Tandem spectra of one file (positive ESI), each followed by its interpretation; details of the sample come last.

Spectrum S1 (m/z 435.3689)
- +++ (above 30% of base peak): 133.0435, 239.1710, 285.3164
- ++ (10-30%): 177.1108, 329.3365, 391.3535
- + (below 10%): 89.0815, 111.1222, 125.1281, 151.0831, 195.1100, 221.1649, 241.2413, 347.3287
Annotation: The ion is C24H51O6+. This scan alone may not settle the call. Much of the strong signal is not assigned to this ion. Observed at 9.3 min.

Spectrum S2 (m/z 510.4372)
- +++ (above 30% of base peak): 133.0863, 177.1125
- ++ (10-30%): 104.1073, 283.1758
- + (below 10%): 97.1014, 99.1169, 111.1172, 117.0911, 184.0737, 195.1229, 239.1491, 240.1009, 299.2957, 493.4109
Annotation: Tentatively CCCCCCCCCCCCCCCOCCOCCOCCOCCOCCOCCO or a related isomer (C27H56O7, [M+NH4]+). Likely class: Organooxygen compounds. (p = 0.53). Observed at 9.9 min.
Possible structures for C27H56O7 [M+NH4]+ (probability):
- CCCCCCCCCCCCCCCOCCOCCOCCOCCOCCOCCO (0.27)
- other (0.73)
Peaks:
- 97.1014 C7H13+
- 111.1172 C8H15+
- 117.0911 C6H13O2+
- 195.1229 C8H19O5+
- 239.1491 C10H23O6+
- 283.1758 C12H27O7+
- 493.4109 C27H57O7+ (NH3 lost)

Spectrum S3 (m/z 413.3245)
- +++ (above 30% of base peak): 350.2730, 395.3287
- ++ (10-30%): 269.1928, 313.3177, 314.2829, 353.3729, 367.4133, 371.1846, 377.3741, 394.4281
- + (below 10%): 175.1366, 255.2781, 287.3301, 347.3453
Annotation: The ion is C22H46NaO5+. This ion alone may not settle the call. Observed at 9.5 min.

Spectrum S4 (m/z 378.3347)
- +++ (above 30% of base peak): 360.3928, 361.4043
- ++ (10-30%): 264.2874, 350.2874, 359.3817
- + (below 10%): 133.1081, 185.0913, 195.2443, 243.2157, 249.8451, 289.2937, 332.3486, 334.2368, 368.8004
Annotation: The ion is C22H45NNaO2+. This ion alone may not settle the call. Much of the strong signal is not assigned to this ion. Observed at 10.1 min.

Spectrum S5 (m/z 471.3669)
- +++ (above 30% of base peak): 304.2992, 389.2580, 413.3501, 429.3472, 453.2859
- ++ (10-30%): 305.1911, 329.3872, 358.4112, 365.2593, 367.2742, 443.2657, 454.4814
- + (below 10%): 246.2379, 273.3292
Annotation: The ion is C25H52NaO6+. This ion alone may not settle the call. Observed at 10.2 min.

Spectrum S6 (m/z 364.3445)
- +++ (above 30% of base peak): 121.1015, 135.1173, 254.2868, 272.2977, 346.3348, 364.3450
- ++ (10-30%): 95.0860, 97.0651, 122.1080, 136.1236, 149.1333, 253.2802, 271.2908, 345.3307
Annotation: Losses from the precursor: H2O to 346.3348. By mass alone: 149.1333 C11H17+, 135.1173 C10H15+, 121.1015 C9H13+, 97.0651 C6H9O+, 95.0860 C7H11+. No confident formula. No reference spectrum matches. Observed at 10.0 min.

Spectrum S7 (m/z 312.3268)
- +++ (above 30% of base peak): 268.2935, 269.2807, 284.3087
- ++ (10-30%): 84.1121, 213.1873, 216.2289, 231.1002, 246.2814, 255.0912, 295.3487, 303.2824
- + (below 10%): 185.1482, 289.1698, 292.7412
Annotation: Ion formula probably C20H42NO+. This scan alone may not settle the call. Much of the strong signal is not assigned to this ion. Observed at 9.6 min.

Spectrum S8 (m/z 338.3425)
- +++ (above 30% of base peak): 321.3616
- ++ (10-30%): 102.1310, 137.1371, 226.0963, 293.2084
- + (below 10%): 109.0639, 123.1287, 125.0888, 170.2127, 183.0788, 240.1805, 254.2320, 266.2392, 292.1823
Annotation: Ion formula probably C22H44NO+. This scan alone may not settle the call. Much of the strong signal is not assigned to this ion. Observed at 9.9 min.

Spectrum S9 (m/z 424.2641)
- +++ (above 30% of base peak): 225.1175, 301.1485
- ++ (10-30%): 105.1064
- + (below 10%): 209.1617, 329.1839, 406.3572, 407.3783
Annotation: The ion is C30H34NO+. This scan alone may not settle the call. Observed at 9.9 min.

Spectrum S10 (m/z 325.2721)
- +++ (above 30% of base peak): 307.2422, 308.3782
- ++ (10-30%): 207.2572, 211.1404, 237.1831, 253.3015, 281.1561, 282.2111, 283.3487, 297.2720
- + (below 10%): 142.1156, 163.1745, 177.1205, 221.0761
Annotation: The ion is C18H38NaO3+. This ion alone may not settle the call. Much of the strong signal is not assigned to this ion. Observed at 10.1 min.

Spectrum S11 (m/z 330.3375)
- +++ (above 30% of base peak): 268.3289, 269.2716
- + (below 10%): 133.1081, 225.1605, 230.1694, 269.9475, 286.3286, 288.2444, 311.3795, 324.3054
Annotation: Ion formula probably C20H44NO2+. Much of the strong signal is not assigned to this ion. Observed at 9.7 min.

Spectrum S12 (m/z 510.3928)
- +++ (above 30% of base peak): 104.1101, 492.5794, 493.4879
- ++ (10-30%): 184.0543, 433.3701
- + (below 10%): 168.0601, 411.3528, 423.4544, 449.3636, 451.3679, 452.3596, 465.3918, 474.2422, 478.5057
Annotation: Ion formula probably C26H57NO6P+. Much of the strong signal is not assigned to this ion. Observed at 10.3 min.

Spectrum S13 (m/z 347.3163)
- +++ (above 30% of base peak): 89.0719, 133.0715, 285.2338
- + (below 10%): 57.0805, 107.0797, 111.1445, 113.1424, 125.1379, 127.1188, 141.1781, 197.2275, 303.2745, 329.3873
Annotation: The ion is C20H43O4+. This scan alone may not settle the call. Much of the strong signal is not assigned to this ion. Observed at 9.8 min.

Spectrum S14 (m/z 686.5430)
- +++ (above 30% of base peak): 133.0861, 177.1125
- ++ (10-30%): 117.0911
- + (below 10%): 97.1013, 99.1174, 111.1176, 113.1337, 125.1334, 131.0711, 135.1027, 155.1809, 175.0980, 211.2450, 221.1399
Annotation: Tentatively CCCCCCCCCCCCCCCOCCOCCOCCOCCOCCOCCOCCOCCOCCOCCO or a related isomer (C35H72O11, [M+NH4]+). Likely class: Organooxygen compounds. (p = 0.52). Observed at 9.3 min.
Possible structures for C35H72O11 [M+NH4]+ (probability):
- CCCCCCCCCCCCCCCOCCOCCOCCOCCOCCOCCOCCOCCOCCOCCO (0.33)
- other (0.67)
Peaks:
- 97.1013 C7H13+
- 99.1174 C7H15+
- 111.1176 C8H15+
- 117.0911 C6H13O2+
- 133.0861 C6H13O3+
- 177.1125 C8H17O4+

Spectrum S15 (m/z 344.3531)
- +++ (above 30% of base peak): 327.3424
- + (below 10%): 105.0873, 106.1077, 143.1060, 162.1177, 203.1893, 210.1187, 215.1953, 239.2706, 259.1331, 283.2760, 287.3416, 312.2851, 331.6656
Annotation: Ion formula probably C21H46NO2+. Much of the strong signal is not assigned to this ion. Observed at 10.2 min.

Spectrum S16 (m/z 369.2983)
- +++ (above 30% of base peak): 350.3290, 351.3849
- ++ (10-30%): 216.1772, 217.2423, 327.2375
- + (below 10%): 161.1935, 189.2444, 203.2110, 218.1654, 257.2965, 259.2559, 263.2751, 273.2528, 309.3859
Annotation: The ion is C20H42NaO4+. This ion alone may not settle the call. Much of the strong signal is not assigned to this ion. Observed at 9.8 min.

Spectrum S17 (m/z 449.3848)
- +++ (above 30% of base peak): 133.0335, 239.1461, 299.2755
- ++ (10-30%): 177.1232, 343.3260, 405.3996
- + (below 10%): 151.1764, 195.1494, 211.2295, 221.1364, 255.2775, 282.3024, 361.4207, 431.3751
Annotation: The ion is C25H53O6+. This scan alone may not settle the call. Much of the strong signal is not assigned to this ion. Observed at 10.2 min.

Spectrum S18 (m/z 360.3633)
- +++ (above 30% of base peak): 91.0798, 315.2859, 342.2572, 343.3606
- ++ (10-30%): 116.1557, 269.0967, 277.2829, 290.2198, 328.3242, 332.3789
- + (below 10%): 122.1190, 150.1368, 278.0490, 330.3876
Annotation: Ion formula probably C25H46N+. This scan alone may not settle the call. Much of the strong signal is not assigned to this ion. Observed at 9.6 min.

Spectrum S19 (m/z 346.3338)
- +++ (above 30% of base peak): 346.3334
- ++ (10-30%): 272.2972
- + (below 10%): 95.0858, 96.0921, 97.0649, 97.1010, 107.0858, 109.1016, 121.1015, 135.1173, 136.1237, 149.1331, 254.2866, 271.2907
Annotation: By mass alone: 135.1173 C10H15+, 121.1015 C9H13+, 109.1016 C8H13+, 107.0858 C8H11+, 97.1010 C7H13+, 97.0649 C6H9O+, 95.0858 C7H11+. No confident formula. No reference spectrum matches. Observed at 10.1 min.

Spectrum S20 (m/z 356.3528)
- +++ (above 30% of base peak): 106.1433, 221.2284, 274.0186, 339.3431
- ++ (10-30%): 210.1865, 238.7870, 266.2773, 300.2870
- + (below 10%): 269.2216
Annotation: Ion formula probably C22H46NO2+. Much of the strong signal is not assigned to this ion. Observed at 10.1 min.

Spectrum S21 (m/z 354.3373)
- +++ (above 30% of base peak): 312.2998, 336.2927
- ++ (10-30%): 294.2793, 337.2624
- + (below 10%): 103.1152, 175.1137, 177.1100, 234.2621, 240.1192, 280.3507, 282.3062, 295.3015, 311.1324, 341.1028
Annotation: Ion formula probably C22H44NO2+. Much of the strong signal is not assigned to this ion. Observed at 9.8 min.

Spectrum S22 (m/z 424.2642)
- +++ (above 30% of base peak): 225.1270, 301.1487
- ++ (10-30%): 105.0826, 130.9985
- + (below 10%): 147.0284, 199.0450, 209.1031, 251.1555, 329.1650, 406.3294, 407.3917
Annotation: The ion is C30H34NO+. This scan alone may not settle the call. Observed at 9.6 min.

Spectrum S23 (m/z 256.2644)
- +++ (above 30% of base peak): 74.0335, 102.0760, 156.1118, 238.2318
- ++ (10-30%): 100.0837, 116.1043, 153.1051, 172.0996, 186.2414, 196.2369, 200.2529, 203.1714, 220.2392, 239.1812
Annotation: Ion formula probably C16H34NO+. This scan alone may not settle the call. Much of the strong signal is not assigned to this ion. Observed at 9.4 min.

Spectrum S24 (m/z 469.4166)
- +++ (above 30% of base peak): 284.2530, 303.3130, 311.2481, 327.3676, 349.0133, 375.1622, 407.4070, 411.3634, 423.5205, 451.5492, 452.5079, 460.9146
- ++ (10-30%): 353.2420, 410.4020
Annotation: Ion formula probably C31H53N2O+. This scan alone may not settle the call. Much of the strong signal is not assigned to this ion. Observed at 9.4 min.

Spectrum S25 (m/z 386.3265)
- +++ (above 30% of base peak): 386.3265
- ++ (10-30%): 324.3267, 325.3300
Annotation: Ion formula probably C22H44NO4+. This scan alone may not settle the call. Observed at 10.0 min.

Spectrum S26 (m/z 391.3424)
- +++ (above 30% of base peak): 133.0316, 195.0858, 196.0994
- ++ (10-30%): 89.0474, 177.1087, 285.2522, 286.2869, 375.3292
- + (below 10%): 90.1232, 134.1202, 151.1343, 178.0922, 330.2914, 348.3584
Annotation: The ion is C22H47O5+. This scan alone may not settle the call. Much of the strong signal is not assigned to this ion. Observed at 9.5 min.

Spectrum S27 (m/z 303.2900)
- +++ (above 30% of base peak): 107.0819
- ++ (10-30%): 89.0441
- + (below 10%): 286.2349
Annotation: The ion is C18H39O3+. This scan alone may not settle the call. Much of the strong signal is not assigned to this ion. Observed at 10.2 min.

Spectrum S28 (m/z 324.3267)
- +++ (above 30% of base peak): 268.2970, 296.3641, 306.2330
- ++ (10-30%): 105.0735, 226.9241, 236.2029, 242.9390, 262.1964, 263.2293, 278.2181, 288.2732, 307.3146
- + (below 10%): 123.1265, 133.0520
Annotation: Ion formula probably C21H42NO+. This scan alone may not settle the call. Much of the strong signal is not assigned to this ion. Observed at 9.9 min.

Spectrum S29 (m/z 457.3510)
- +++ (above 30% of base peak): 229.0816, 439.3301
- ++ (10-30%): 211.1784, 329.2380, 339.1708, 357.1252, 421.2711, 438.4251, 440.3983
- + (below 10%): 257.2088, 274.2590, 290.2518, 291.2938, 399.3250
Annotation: The ion is C24H50NaO6+. This ion alone may not settle the call. Much of the strong signal is not assigned to this ion. Observed at 9.3 min.

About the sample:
Source: Homo sapiens
Acquired on: LTQ Orbitrap Velos
Treatment: viral protein orf9b plasmid
Material: cells
Time: 48 h
Strain: HEK293T
Project: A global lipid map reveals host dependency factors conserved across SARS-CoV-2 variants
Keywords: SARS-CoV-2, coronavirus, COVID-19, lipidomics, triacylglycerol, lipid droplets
